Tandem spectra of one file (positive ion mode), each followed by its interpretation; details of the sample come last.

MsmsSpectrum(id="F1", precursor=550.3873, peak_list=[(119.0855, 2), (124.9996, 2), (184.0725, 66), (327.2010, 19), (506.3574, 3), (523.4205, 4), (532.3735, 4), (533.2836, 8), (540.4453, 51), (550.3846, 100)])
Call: [M+H]+ of LPC 20:1, C28H56NO7P. Elutes at 2.4 min.

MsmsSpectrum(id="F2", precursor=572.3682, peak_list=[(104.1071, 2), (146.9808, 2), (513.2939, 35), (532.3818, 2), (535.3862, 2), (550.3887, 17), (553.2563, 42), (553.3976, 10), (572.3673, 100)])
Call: Best ion formula, uncertain: C28H56NNaO7P+. Elutes at 2.6 min.

MsmsSpectrum(id="F3", precursor=637.3049, peak_list=[(337.0236, 5), (393.0858, 5, "C15H23O8P2+"), (469.1166, 3, "C21H27O8P2+"), (525.1801, 17, "C25H35O8P2+"), (581.2428, 63, "C29H43O8P2+"), (637.3042, 100, "C33H51O8P2+ precursor")])
Call: Best ion formula, uncertain: C33H51O8P2+. This ion alone may not settle the call. (p = 0.76). Elutes at 2.6 min.

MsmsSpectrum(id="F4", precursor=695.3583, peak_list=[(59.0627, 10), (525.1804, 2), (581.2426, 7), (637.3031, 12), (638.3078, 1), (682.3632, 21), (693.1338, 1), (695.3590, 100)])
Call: Best ion formula, uncertain: C35H57N2O8P2+. This ion alone may not settle the call. Elutes at 2.6 min.

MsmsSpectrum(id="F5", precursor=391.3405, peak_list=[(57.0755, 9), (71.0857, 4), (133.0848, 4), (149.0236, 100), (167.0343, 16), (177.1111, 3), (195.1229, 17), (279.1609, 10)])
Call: Composition C22H47O5+; not identified further. A better scan would help confirm this. Elutes at 2.7 min.

MsmsSpectrum(id="F6", precursor=408.3683, peak_list=[(89.0607, 12), (133.0854, 18), (149.0226, 6), (151.0959, 4, "C6H15O4+"), (177.1118, 6), (195.1223, 100, "C8H19O5+"), (391.3415, 50, "C22H47O5+"), (408.3685, 27, "C22H50NO5+ precursor")])
Call: [M+NH4]+ of C22H46O5; a weak lead is 2-[2-[2-(2-tetradecoxyethoxy)ethoxy]ethoxy]ethanol, CCCCCCCCCCCCCCOCCOCCOCCOCCO or something close to it. Class: Organooxygen compounds. (p = 0.51). Elutes at 2.7 min.
Chance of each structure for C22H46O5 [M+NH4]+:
51% 2-[2-[2-(2-tetradecoxyethoxy)ethoxy]ethoxy]ethanol, CCCCCCCCCCCCCCOCCOCCOCCOCCO
49% something else

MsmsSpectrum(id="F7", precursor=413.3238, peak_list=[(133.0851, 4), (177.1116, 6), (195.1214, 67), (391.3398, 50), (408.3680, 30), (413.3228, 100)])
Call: Best ion formula, uncertain: C22H46NaO5+. This ion alone may not settle the call. Elutes at 2.7 min.

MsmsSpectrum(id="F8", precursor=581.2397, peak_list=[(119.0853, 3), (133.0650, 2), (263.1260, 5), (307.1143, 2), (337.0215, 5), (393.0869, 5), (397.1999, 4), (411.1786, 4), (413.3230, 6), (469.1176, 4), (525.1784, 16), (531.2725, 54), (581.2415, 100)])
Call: Losses from the precursor: C4H8 to 525.1784. Fragments with one fitting formula: 119.0853 C9H11+. Elutes at 2.7 min.

MsmsSpectrum(id="F9", precursor=347.3140, peak_list=[(133.0615, 8), (151.0963, 100, "C6H15O4+"), (189.1609, 5), (203.1387, 10), (217.0778, 16), (285.1786, 18)])
Call: C20H43O4+; most likely C20H42O4 as [M+H]+. No structure assigned. A better scan would help confirm this. (p = 0.82). Elutes at 2.7 min.
Chance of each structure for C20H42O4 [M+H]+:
30% 2-[2-(2-tetradecoxyethoxy)ethoxy]ethanol, CCCCCCCCCCCCCCOCCOCCOCCO
22% 2-[2-(2-tetradecan-2-yloxyethoxy)ethoxy]ethanol, CCCCCCCCCCCCC(C)OCCOCCOCCO
3% 2-[2-(2-tetradecan-5-yloxyethoxy)ethoxy]ethanol, CCCCCCCCCC(CCCC)OCCOCCOCCO
45% something else

MsmsSpectrum(id="F10", precursor=364.3418, peak_list=[(89.0605, 15), (133.0858, 6), (151.0961, 100, "C6H15O4+"), (347.3159, 23, "C20H43O4+"), (364.3416, 15, "C20H46NO4+ precursor")])
Call: Likely 2-[2-(2-tetradecoxyethoxy)ethoxy]ethanol, CCCCCCCCCCCCCCOCCOCCOCCO or a close isomer (C20H42O4, [M+NH4]+). Class: Organooxygen compounds. (p = 0.72). Elutes at 2.7 min.
Chance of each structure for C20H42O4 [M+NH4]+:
72% 2-[2-(2-tetradecoxyethoxy)ethoxy]ethanol, CCCCCCCCCCCCCCOCCOCCOCCO
28% something else

MsmsSpectrum(id="F11", precursor=654.3312, peak_list=[(337.0244, 3), (393.0868, 4, "C15H23O8P2+"), (525.1810, 15, "C25H35O8P2+"), (581.2423, 57, "C29H43O8P2+"), (637.3041, 100, "C33H51O8P2+"), (654.3314, 22, "C33H54NO8P2+ precursor")])
Call: [M+NH4]+ of C33H50O8P2; best candidate, uncertain: CC(C)(C)c1ccc(OP2(=O)OCC3(CO2)COP(=O)(Oc2ccc(C(C)(C)C)cc2C(C)(C)C)OC3)c(C(C)(C)C)c1. (p = 0.63). Elutes at 2.8 min.
Chance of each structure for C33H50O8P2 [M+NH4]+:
63% CC(C)(C)c1ccc(OP2(=O)OCC3(CO2)COP(=O)(Oc2ccc(C(C)(C)C)cc2C(C)(C)C)OC3)c(C(C)(C)C)c1
37% something else

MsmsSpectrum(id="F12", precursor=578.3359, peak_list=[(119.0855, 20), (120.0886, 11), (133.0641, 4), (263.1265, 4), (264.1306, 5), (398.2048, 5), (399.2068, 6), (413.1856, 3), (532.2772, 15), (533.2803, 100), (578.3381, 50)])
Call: Losses from the precursor: C2H7N to 533.2803. Fragments with one fitting formula: 119.0855 C9H11+. Elutes at 2.8 min.

MsmsSpectrum(id="F13", precursor=379.2825, peak_list=[(149.1296, 1), (163.1493, 2), (247.2416, 9, "C18H31+"), (247.2645, 1), (265.2521, 22, "C18H33O+"), (283.2642, 3, "C18H35O2+"), (339.2887, 31), (357.2979, 26), (374.3281, 2), (379.2808, 100, "C21H40NaO4+ precursor")])
Call: Best ion formula, uncertain: C21H40NaO4+. (p = 0.54). Elutes at 2.8 min.

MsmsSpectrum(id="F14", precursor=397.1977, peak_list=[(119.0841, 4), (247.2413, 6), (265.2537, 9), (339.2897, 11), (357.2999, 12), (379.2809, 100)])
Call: Best ion formula, uncertain: C24H29O5+. A better scan would help confirm this. Much of the strong signal is not assigned to this ion. Elutes at 2.8 min.

MsmsSpectrum(id="F15", precursor=531.2722, peak_list=[(119.0854, 58, "C9H11+"), (133.0643, 10, "C9H9O+"), (235.1470, 3, "C18H19+"), (243.1012, 2), (263.1271, 9, "C15H19O4+"), (307.1188, 4, "C16H19O6+"), (397.1993, 9, "C24H29O5+"), (411.1804, 6, "C24H27O6+"), (510.3900, 25), (531.2741, 100, "C33H39O6+ precursor")])
Call: Best ion formula, uncertain: C33H39O6+. This ion alone may not settle the call. (p = 0.56). Elutes at 2.8 min.

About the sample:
Preparation in this study: Plasma from 10-month-old offspring analysed by untargeted QTOF LC-MS; pooled plasma, experiment pool and lipid standard runs included.
Study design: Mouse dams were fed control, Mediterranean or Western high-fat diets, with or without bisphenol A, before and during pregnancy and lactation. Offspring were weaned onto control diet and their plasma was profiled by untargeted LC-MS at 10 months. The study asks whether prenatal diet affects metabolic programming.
Run type: pooled QC
Dataset: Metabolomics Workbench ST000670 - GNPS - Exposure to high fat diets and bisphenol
